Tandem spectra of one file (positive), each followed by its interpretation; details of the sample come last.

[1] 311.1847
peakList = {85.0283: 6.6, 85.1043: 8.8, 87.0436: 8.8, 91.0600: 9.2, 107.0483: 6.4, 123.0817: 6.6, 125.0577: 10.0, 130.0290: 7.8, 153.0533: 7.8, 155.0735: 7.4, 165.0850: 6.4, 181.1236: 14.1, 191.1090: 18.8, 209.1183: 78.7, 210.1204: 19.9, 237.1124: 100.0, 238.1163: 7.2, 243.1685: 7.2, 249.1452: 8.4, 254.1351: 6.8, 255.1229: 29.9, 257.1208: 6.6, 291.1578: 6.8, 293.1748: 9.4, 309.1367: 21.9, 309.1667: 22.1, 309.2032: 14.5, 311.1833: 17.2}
Ion formula probably C17H27O5+. Retention time: 3.4 min.

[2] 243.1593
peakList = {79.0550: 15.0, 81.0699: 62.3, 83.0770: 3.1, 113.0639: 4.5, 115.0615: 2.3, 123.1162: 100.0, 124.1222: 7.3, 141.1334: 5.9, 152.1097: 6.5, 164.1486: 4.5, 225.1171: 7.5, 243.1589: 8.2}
Likely formula C13H22O4 ([M+H]+, ion C13H23O4+). This scan alone may not settle the call. (p = 0.88). Retention time: 3.4 min.
Peak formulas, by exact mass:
243.1589 = C13H23O4+ (precursor)
123.1162 = C9H15+ (loss of C4H8O4)
81.0699 = C6H9+ (loss of C7H14O4)
79.0550 = C6H7+ (loss of C7H16O4)

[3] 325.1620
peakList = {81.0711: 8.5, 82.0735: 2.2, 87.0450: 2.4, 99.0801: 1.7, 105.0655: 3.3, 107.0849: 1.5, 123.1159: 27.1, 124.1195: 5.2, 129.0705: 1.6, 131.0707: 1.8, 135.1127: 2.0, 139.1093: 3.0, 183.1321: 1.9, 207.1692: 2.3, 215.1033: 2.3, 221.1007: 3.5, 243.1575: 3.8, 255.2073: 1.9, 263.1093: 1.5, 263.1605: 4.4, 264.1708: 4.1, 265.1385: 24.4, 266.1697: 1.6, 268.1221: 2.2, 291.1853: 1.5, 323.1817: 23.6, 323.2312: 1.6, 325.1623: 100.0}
Ion formula probably C15H26NaO6+. This scan alone may not settle the call. Retention time: 3.4 min.

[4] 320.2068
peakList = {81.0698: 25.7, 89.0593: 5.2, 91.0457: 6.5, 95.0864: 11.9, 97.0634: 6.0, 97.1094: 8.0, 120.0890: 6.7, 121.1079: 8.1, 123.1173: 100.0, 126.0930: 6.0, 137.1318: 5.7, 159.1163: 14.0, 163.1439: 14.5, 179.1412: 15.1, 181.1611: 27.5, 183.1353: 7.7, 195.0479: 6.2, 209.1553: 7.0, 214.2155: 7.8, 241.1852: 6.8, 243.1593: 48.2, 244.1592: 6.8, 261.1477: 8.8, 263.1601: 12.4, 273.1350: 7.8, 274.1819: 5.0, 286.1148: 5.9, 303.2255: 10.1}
Likely formula C15H26O6 ([M+NH4]+, ion C15H30NO6+). This scan alone may not settle the call. (p = 0.92). Retention time: 3.4 min.
Peak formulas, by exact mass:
243.1593 = C13H23O4+ (loss of C2H7NO2)
214.2155 = C13H28NO+ (loss of C2H2O5)
159.1163 = C12H15+ (loss of C3H15NO6)
137.1318 = C10H17+ (loss of C5H13NO6)
123.1173 = C9H15+ (loss of C6H15NO6)
95.0864 = C7H11+
89.0593 = C4H9O2+
81.0698 = C6H9+

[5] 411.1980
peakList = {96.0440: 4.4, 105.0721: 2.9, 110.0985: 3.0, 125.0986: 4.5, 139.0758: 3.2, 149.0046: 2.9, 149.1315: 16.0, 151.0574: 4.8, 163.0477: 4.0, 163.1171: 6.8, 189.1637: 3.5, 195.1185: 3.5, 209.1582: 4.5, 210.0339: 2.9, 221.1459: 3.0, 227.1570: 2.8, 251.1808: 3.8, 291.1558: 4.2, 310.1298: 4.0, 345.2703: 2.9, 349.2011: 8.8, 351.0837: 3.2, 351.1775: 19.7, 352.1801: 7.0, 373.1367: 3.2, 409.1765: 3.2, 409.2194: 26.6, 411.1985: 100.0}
Composition C19H32NaO8+; not identified further. This scan alone may not settle the call. Retention time: 3.4 min.

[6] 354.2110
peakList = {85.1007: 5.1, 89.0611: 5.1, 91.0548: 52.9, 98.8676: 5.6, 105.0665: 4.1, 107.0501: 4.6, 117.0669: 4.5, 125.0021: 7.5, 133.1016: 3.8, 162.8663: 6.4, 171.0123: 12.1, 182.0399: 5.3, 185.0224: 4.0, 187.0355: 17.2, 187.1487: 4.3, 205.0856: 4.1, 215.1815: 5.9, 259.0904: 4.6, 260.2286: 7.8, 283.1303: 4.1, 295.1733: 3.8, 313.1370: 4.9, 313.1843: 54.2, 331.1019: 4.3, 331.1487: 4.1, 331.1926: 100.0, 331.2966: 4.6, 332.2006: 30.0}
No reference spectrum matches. No confident formula. Fragments with one fitting formula: 91.0548 C7H7+, 85.1007 C6H13+. Retention time: 3.5 min.

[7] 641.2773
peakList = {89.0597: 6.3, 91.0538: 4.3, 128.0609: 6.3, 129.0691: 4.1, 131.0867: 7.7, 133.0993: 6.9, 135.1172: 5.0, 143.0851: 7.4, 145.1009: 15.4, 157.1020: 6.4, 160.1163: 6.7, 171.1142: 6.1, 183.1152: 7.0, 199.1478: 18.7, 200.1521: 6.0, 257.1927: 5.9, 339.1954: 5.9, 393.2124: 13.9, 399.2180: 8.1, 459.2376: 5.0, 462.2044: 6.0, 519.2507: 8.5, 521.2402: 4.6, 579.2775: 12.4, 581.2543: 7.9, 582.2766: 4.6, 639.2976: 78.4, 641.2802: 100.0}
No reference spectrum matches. No confident formula. Precursor loses C2H4O2 to 581.2543. Fragments with one fitting formula: 145.1009 C11H13+, 143.0851 C11H11+, 135.1172 C10H15+, 129.0691 C10H9+, 91.0538 C7H7+, 89.0597 C4H9O2+. Retention time: 3.5 min.

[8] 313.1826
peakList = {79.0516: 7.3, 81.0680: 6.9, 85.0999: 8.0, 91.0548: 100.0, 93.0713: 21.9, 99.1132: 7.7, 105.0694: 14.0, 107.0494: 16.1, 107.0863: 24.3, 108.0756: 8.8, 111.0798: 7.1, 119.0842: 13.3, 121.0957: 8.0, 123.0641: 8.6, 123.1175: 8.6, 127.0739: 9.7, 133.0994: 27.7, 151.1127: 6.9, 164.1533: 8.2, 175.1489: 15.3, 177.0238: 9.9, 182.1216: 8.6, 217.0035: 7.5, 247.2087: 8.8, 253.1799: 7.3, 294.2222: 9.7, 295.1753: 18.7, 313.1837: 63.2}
Ion formula probably C17H29O3S+. (p = 0.55). Retention time: 3.5 min.
Peak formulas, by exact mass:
313.1837 = C17H29O3S+ (precursor)
253.1799 = C15H25O3+ (loss of C2H4S)
175.1489 = C13H19+ (loss of C4H10O3S)
123.1175 = C9H15+ (loss of C8H14O3S)
111.0798 = C7H11O+
107.0863 = C8H11+
107.0494 = C7H7O+
105.0694 = C8H9+
91.0548 = C7H7+

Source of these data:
Organism: Homo sapiens
Acquired on: maXis
Material: feces (swab extract)
Extract: 90% ethanol-water
Study: AMG Veg 500 09222016
Repository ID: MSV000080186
